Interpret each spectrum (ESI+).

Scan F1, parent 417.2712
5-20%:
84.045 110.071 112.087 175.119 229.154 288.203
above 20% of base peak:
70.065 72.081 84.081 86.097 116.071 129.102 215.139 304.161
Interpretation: Low-mass fragments fit 129.102 C6H13N2O+, 116.071 C5H10NO2+, 110.071 C5H8N3+, 86.097 C5H12N+, 84.081 C5H10N+, 84.045 C4H6NO+, 72.081 C4H10N+, 70.065 C4H8N+. Ranked ion formulas (unconfirmed): C19H37N4O6+ (score 0.11, explains 85%). Elutes at 0.6 min.

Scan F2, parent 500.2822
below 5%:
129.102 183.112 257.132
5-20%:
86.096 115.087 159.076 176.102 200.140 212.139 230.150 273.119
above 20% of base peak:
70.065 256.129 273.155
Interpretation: Low-mass fragments fit 159.076 C6H11N2O3+, 115.087 C5H11N2O+, 86.096 C5H12N+, 70.065 C4H8N+. Elutes at 1.0 min.

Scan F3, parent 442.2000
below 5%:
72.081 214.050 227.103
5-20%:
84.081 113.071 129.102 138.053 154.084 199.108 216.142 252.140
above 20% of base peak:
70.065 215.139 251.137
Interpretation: Low-mass fragments fit 129.102 C6H13N2O+, 113.071 C5H9N2O+, 84.081 C5H10N+, 70.065 C4H8N+. Ranked ion formulas (unconfirmed): C20H32N3O6S+ (score 0.17, explains 92%). Elutes at 0.9 min.

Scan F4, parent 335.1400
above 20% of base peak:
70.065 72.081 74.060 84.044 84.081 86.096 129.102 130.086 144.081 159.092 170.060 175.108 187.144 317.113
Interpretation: Low-mass fragments fit 159.092 C10H11N2+, 144.081 C10H10N+, 130.086 C6H12NO2+, 129.102 C6H13N2O+, 86.096 C5H12N+, 84.081 C5H10N+, 84.044 C4H6NO+, 74.060 C3H8NO+, 72.081 C4H10N+, 70.065 C4H8N+. Ranked ion formulas (unconfirmed): C17H20FN2O4+ (score 0.20, explains 91%). Elutes at 1.0 min.

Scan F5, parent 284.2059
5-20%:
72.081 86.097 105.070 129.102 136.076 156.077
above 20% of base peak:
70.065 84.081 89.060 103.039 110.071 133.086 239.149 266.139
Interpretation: Best ion formula, uncertain: C12H30NO6+. Class: Organooxygen compounds. Elutes at 0.7 min.
Annotated peaks: 89.060: C4H9O2+ loss of C8H21NO4; 103.039: C4H7O3+ loss of C8H23NO3; 105.070: C8H9+ loss of C4H21NO6; 133.086: C6H13O3+ loss of C6H17NO3; 239.149: C10H23O6+ loss of C2H7N

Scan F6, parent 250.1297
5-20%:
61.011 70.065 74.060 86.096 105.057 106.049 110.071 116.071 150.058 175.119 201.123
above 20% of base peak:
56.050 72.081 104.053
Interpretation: Best ion formula, uncertain: C10H21N2O3S+. The selected precursor is its M+1 isotope peak. Elutes at 0.6 min.

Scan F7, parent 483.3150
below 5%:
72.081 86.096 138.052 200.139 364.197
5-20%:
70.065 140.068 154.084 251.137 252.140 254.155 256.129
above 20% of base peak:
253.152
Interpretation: Best ion formula, uncertain: C22H44N4NaO6+. Elutes at 1.0 min.
Annotated peaks: 70.065: C4H8N+; 86.096: C5H12N+; 140.068: C5H11NNaO2+; 154.084: C6H13NNaO2+; 251.137: C11H20N2NaO3+; 253.152: C11H22N2NaO3+; 256.129: C11H18N3O4+

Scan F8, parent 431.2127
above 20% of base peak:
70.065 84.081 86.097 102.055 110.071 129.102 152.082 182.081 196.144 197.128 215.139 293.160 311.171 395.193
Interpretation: Likely formula C18H30N4O8 ([M+H]+, ion C18H31N4O8+). Elutes at 0.5 min.
Annotated peaks: 70.065: C4H8N+; 84.081: C5H10N+; 86.097: C5H12N+; 102.055: C4H8NO2+; 110.071: C5H8N3+; 129.102: C6H13N2O+; 152.082: C7H10N3O+; 182.081: C9H12NO3+; 196.144: C10H18N3O+; 197.128: C10H17N2O2+; 215.139: C10H19N2O3+; 395.193: C18H27N4O6+ loss of 2 H2O
Candidates for C18H30N4O8 [M+H]+, with the chance of each: CC(C)CC(NC(=O)C(Cc1c[nH]cn1)NCC1(O)OC(CO)C(O)C1O)C(=O)O (in silico) (6%); CC(C)CC(NC(=O)C(Cc1cnc[nH]1)NC1OC(CO)C(O)C(O)C1O)C(=O)O (5%); CCC(C)C(NC(=O)C(Cc1c[nH]cn1)NCC1(O)OC(CO)C(O)C1O)C(=O)O (in silico) (3%); not listed (86%)

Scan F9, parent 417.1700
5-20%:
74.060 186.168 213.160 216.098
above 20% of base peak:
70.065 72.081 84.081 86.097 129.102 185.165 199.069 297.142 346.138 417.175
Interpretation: Low-mass fragments fit 129.102 C6H13N2O+, 86.097 C5H12N+, 84.081 C5H10N+, 74.060 C3H8NO+, 72.081 C4H10N+, 70.065 C4H8N+. Elutes at 1.1 min.

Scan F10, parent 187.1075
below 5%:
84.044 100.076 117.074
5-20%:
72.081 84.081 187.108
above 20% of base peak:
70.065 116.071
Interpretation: [M+H]+ of C8H14N2O3; probably Alanyl-proline, CC(N)C(=O)N1CCCC1C(=O)O or a near isomer. Elutes at 0.3 min.
Annotated peaks: 70.065: C4H8N+ loss of C4H7NO3; 72.081: C4H10N+ loss of C4H5NO3; 84.044: C4H6NO+ loss of C4H9NO2; 84.081: C5H10N+ loss of C3H5NO3; 116.071: C5H10NO2+ loss of C3H5NO; 187.108: precursor
Candidates for C8H14N2O3 [M+H]+, with the chance of each: Alanyl-proline, CC(N)C(=O)N1CCCC1C(=O)O (72%); not listed (28%)

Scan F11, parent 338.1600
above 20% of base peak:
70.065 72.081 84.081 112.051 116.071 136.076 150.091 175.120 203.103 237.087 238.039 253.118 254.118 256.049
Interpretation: Best ion formula, uncertain: C17H24NO6+. The call may need more than this one scan. Elutes at 0.3 min.
Annotated peaks: 70.065: C4H8N+; 72.081: C4H10N+; 84.081: C5H10N+; 116.071: C5H10NO2+; 136.076: C8H10NO+; 150.091: C9H12NO+ loss of C8H12O5; 254.118: C16H16NO2+ loss of CH8O4

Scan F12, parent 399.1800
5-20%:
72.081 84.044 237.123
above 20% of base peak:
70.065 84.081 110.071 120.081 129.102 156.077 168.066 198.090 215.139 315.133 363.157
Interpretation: Low-mass fragments fit 168.066 C8H10NO3+, 156.077 C6H10N3O2+, 129.102 C6H13N2O+, 120.081 C8H10N+, 110.071 C5H8N3+, 84.081 C5H10N+, 84.044 C4H6NO+, 72.081 C4H10N+, 70.065 C4H8N+. Elutes at 0.7 min.

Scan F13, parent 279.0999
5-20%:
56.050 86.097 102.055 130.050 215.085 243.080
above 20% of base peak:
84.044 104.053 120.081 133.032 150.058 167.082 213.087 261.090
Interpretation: Tentatively Glu-Met, CSCCC(NC(=O)C(N)CCC(=O)O)C(=O)O or a related isomer (C10H18N2O5S, [M+H]+). Elutes at 0.4 min.
Annotated peaks: 56.050: C3H6N+; 84.044: C4H6NO+ loss of C6H13NO4S; 86.097: C5H12N+ loss of C5H7NO5S; 102.055: C4H8NO2+ loss of C6H11NO3S; 104.053: C4H10NS+ loss of C6H9NO5; 120.081: C8H10N+ loss of C2H9NO5S; 130.050: C5H8NO3+ loss of C5H11NO2S; 133.032: C5H9O2S+ loss of C5H10N2O3; 150.058: C5H12NO2S+ loss of C5H7NO3; 167.082: C8H11N2O2+ loss of C2H8O3S; 213.087: C9H13N2O4+ loss of CH6OS; 215.085: C9H15N2O2S+ loss of CH2O2 + H2O; 243.080: C10H15N2O3S+ loss of 2 H2O; 261.090: C10H17N2O4S+ loss of H2O
Candidates for C10H18N2O5S [M+H]+, with the chance of each: Glu-Met, CSCCC(NC(=O)C(N)CCC(=O)O)C(=O)O (53%); gamma-Glutamylmethionine, CSCCC(NC(=O)CCC(N)C(=O)O)C(=O)O (5%); not listed (42%)

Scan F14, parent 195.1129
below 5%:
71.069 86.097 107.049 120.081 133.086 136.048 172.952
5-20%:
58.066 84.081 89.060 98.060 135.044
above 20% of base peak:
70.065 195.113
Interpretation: Tentatively O=C1C2CCCN2C(=O)C2CCCN12 or a related isomer (C10H14N2O2, [M+H]+). Elutes at 0.7 min.
Annotated peaks: 58.066: C3H8N+ loss of C7H7NO2; 70.065: C4H8N+ loss of C6H7NO2; 84.081: C5H10N+ loss of C5H5NO2; 98.060: C5H8NO+ loss of C5H7NO; 120.081: C8H10N+ loss of C2H5NO2; 135.044: C8H7O2+ loss of C2H8N2; 195.113: precursor
Candidates for C10H14N2O2 [M+H]+, with the chance of each: O=C1C2CCCN2C(=O)C2CCCN12 (62%); not listed (38%)

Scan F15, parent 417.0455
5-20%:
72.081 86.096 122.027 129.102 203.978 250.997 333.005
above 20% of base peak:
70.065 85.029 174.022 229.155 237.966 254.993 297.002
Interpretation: Precursor loses C6H10O5 to 254.993. Low-mass fragments fit 129.102 C6H13N2O+, 86.096 C5H12N+, 85.029 C4H5O2+, 72.081 C4H10N+, 70.065 C4H8N+. Elutes at 1.5 min.

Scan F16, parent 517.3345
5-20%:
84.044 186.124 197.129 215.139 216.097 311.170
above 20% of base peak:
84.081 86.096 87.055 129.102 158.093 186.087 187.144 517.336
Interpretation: Low-mass fragments fit 129.102 C6H13N2O+, 87.055 C3H7N2O+, 86.096 C5H12N+, 84.081 C5H10N+, 84.044 C4H6NO+. Ranked ion formulas (unconfirmed): C23H45N6O7+ (score 0.13, explains 94%). Elutes at 1.5 min.

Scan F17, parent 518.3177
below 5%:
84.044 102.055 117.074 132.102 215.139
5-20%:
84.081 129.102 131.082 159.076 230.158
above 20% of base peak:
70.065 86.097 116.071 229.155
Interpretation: Low-mass fragments fit 159.076 C6H11N2O3+, 131.082 C5H11N2O2+, 129.102 C6H13N2O+, 116.071 C5H10NO2+, 86.097 C5H12N+, 84.081 C5H10N+, 70.065 C4H8N+. Ranked ion formulas (unconfirmed): C23H44N5O8+ (score 0.08, explains 91%). Elutes at 0.7 min.

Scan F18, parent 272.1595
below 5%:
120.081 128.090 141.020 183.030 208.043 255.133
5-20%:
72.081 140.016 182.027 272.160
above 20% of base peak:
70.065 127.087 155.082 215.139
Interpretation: Tentatively Gly-Pro-Val, CC(C)C(NC(=O)C1CCCN1C(=O)CN)C(=O)O or a related isomer (C12H21N3O4, [M+H]+). Elutes at 0.5 min.
Annotated peaks: 70.065: C4H8N+; 72.081: C4H10N+; 120.081: C8H10N+ loss of C4H12N2O4; 127.087: C6H11N2O+ loss of C6H11NO3; 155.082: C7H11N2O2+ loss of C5H11NO2; 215.139: C10H19N2O3+ loss of C2H3NO; 272.160: precursor
Candidates for C12H21N3O4 [M+H]+, with the chance of each: Gly-Pro-Val, CC(C)C(NC(=O)C1CCCN1C(=O)CN)C(=O)O (67%); not listed (33%)

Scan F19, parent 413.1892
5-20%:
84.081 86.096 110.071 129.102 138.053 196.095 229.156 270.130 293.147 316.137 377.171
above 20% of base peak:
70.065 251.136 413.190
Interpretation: Precursor loses C6H10O5 to 251.136. Low-mass fragments fit 129.102 C6H13N2O+, 110.071 C5H8N3+, 86.096 C5H12N+, 84.081 C5H10N+, 70.065 C4H8N+. Elutes at 0.9 min.

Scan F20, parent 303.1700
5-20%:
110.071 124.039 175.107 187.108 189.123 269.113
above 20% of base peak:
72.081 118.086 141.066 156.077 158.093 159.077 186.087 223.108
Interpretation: Best ion formula, uncertain: C17H23N2O3+. Elutes at 0.4 min.
Annotated peaks: 72.081: C4H10N+; 118.086: C5H12NO2+ loss of C12H11NO; 124.039: C6H6NO2+ loss of C11H17NO; 141.066: C6H9N2O2+ loss of C11H14O; 159.077: C6H11N2O3+ loss of C11H12; 175.107: C7H15N2O3+ loss of C10H8; 187.108: C8H15N2O3+ loss of C9H8; 189.123: C8H17N2O3+ loss of C9H6; 223.108: C11H15N2O3+ loss of C6H8

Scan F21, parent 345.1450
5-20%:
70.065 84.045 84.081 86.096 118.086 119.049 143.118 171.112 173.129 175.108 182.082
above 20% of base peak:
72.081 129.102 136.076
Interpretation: [M+H]+ of C18H20N2O5; probably Tyr-Tyr, NC(Cc1ccc(O)cc1)C(=O)NC(Cc1ccc(O)cc1)C(=O)O or a near isomer. Elutes at 0.9 min.
Annotated peaks: 70.065: C4H8N+; 72.081: C4H10N+; 84.045: C4H6NO+; 84.081: C5H10N+; 86.096: C5H12N+; 118.086: C5H12NO2+; 119.049: C8H7O+; 129.102: C6H13N2O+; 136.076: C8H10NO+; 143.118: C7H15N2O+; 171.112: C8H15N2O2+ loss of C10H6O3; 175.108: C7H15N2O3+ loss of C11H6O2; 182.082: C9H12NO3+ loss of C9H9NO2
Candidates for C18H20N2O5 [M+H]+, with the chance of each: Tyr-Tyr, NC(Cc1ccc(O)cc1)C(=O)NC(Cc1ccc(O)cc1)C(=O)O (89%); not listed (11%)

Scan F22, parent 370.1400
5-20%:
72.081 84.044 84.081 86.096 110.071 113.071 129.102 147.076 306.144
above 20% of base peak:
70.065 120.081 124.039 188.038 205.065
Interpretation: Ranked ion formulas (unconfirmed): C19H20N3O5+ (score 0.83, explains 97%). If right, neutral C19H19N3O5, [M+H]+. Under C19H20N3O5+: assigned ions: 205.065 C15H9O+, 147.076 C5H11N2O3+, 129.102 C6H13N2O+, 124.039 C6H6NO2+, 120.081 C8H10N+, 113.071 C5H9N2O+, 110.071 C5H8N3+, 86.096 C5H12N+, 84.081 C5H10N+, 84.044 C4H6NO+, 72.081 C4H10N+, 70.065 C4H8N+. Elutes at 1.1 min.

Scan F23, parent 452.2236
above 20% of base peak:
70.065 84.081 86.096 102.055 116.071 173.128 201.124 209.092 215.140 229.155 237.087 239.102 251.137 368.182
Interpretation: Low-mass fragments fit 173.128 C8H17N2O2+, 116.071 C5H10NO2+, 102.055 C4H8NO2+, 86.096 C5H12N+, 84.081 C5H10N+, 70.065 C4H8N+. Ranked ion formulas (unconfirmed): C18H34N3O10+ (score 0.22, explains 100%). Elutes at 0.7 min.

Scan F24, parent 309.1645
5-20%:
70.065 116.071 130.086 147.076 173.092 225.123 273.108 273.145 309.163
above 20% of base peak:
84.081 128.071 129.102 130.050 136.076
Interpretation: Likely formula C12H24N2O7 ([M+H]+, ion C12H25N2O7+). Elutes at 0.3 min.
Annotated peaks: 70.065: C4H8N+; 84.081: C5H10N+; 116.071: C5H10NO2+ loss of C7H15NO5; 128.071: C6H10NO2+ loss of C6H15NO5; 129.102: C6H13N2O+ loss of C6H12O6; 130.050: C5H8NO3+ loss of C7H17NO4; 130.086: C6H12NO2+ loss of C6H13NO5; 136.076: C8H10NO+ loss of C4H15NO6; 147.076: C5H11N2O3+ loss of C7H14O4; 173.092: C7H13N2O3+ loss of C5H12O4; 225.123: C11H17N2O3+ loss of CH8O4; 273.145: C12H21N2O5+ loss of 2 H2O; 309.163: precursor

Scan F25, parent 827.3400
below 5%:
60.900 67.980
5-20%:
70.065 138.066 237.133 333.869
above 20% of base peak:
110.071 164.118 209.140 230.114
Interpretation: Low-mass fragments fit 138.066 C6H8N3O+, 110.071 C5H8N3+, 70.065 C4H8N+. Elutes at 1.1 min.

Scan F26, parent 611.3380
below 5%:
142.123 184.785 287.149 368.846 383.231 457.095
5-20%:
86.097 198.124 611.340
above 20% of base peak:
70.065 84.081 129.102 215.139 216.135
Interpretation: Low-mass fragments fit 129.102 C6H13N2O+, 86.097 C5H12N+, 84.081 C5H10N+, 70.065 C4H8N+. Elutes at 0.8 min.

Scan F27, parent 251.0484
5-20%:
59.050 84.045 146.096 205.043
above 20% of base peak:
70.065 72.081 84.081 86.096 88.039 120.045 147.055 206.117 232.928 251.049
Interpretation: Likely formula C11H10N2O3S ([M+H]+, ion C11H11N2O3S+). Elutes at 1.5 min.
Annotated peaks: 59.050: C3H7O+ loss of C8H4N2O2S; 84.045: C4H6NO+ loss of C7H5NO2S; 88.039: C3H6NO2+ loss of C8H5NOS; 120.045: C7H6NO+ loss of C4H5NO2S; 147.055: C8H7N2O+ loss of C3H4O2S; 205.043: C10H9N2OS+ loss of CH2O2; 251.049: precursor
Candidates for C11H10N2O3S [M+H]+, with the chance of each: O=C(O)C1CSC2(N1)C(=O)Nc1ccccc12 (11%); O=C(O)C1CSC2Nc3ccccc3C(=O)N21 (in silico) (7%); O=C(O)C1CSC(c2nc3ccccc3o2)N1 (in silico) (6%); not listed (76%)

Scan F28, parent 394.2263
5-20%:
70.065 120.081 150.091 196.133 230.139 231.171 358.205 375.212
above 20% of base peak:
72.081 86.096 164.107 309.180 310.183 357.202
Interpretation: Precursor loses 2 H2O to 358.205. Low-mass fragments fit 164.107 C10H14NO+, 150.091 C9H12NO+, 120.081 C8H10N+, 86.096 C5H12N+, 72.081 C4H10N+, 70.065 C4H8N+. Elutes at 0.8 min.

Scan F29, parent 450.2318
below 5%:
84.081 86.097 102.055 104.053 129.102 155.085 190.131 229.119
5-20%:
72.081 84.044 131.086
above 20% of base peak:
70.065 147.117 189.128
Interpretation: Best ion formula, uncertain: C19H33N5NaO6+. This ion alone may not settle the call. Elutes at 1.3 min.
Annotated peaks: 70.065: C4H8N+; 72.081: C4H10N+; 84.044: C4H6NO+; 86.097: C5H12N+; 129.102: C6H13N2O+; 131.086: C10H11+; 147.117: C11H15+; 189.128: C13H17O+

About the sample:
Organism or sample type: Homo sapiens
Instrument: Q Exactive
Preparation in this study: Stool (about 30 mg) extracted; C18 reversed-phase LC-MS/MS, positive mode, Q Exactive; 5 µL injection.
Clinical group: inflammatory bowel disease
Method: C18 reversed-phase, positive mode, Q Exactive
Material: feces
Title: SEED - Hyperbaric
